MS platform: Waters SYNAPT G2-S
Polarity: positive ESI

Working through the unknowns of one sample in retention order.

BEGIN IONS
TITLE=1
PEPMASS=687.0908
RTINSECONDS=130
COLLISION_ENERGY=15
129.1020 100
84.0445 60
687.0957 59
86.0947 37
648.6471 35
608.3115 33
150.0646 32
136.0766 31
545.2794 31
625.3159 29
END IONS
No formula scored well. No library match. The spectrum may be mixed.

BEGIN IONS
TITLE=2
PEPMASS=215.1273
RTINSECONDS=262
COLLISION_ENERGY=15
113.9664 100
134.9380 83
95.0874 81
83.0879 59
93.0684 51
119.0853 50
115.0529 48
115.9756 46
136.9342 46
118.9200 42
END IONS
Ion formula probably C11H19O4+. This spectrum alone may not be enough to confirm it. Much of the strong signal is not assigned to this ion.

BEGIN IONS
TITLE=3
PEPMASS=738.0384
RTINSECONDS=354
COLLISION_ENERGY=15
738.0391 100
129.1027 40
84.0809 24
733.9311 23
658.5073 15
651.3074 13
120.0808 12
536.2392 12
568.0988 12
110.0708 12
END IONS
No formula scored well. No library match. The spectrum may be mixed.

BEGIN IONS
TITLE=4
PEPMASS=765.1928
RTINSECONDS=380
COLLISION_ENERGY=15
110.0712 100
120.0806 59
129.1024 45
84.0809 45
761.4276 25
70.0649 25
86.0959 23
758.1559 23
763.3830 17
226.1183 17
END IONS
No formula scored well. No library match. The spectrum may be mixed.

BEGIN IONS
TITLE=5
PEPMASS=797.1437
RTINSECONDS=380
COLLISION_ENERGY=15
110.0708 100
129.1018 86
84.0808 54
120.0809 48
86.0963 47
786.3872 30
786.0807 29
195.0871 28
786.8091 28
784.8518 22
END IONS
No formula scored well. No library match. The spectrum may be mixed.

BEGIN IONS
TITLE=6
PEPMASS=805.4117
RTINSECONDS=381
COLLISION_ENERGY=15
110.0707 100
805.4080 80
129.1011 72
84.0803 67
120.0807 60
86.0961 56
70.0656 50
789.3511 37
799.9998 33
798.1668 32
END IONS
No formula scored well. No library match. The spectrum may be mixed.

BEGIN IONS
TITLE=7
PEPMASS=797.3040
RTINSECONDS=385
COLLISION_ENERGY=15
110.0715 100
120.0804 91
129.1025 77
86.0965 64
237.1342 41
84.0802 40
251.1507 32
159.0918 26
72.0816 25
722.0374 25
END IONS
No formula scored well. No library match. The spectrum may be mixed.

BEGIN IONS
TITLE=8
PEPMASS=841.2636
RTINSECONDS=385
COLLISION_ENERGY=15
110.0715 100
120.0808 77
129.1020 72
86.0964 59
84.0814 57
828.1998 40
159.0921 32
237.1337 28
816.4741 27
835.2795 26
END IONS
No formula scored well. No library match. The spectrum may be mixed.

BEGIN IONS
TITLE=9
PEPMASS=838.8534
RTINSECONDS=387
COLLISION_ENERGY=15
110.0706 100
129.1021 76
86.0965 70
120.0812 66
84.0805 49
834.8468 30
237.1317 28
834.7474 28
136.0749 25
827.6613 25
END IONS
No formula scored well. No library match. The spectrum may be mixed.

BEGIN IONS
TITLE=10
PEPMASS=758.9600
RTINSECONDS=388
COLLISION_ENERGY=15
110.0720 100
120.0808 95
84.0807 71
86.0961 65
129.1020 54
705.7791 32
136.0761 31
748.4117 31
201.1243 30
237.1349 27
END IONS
No formula scored well. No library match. The spectrum may be mixed.

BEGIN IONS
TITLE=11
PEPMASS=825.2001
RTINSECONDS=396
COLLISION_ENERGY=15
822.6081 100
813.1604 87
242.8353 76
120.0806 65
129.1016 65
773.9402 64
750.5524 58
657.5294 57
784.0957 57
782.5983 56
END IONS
No formula scored well. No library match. The spectrum may be mixed.

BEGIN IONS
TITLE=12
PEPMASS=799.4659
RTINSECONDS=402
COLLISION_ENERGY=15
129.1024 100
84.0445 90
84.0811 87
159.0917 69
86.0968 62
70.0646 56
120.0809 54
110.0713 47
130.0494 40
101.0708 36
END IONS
No formula scored well. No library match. The spectrum may be mixed.

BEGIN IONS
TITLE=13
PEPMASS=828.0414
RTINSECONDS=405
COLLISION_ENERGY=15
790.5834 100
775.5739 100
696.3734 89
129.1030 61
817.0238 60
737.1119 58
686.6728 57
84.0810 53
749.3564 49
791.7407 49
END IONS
No formula scored well. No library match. The spectrum may be mixed.

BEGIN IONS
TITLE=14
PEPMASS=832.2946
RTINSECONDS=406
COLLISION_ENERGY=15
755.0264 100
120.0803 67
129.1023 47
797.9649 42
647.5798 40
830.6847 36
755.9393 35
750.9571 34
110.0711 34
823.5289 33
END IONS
No formula scored well. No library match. The spectrum may be mixed.

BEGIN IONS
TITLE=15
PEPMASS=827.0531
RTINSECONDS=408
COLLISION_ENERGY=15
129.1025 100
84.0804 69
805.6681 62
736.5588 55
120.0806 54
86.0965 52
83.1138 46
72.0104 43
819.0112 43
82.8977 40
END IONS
No formula scored well. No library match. The spectrum may be mixed.
